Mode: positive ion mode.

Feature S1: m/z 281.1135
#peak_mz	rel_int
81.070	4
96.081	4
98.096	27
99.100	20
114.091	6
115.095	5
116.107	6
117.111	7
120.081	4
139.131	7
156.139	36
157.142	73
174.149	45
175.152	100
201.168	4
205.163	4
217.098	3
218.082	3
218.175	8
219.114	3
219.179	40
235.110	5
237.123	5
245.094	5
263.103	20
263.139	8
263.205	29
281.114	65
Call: Ion formula C13H17N2O5+; adduct and structure open. A better scan would help confirm this. It comes off at 70 s.

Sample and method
Source given for the study: environmental samples
MS platform: Q Exactive
Study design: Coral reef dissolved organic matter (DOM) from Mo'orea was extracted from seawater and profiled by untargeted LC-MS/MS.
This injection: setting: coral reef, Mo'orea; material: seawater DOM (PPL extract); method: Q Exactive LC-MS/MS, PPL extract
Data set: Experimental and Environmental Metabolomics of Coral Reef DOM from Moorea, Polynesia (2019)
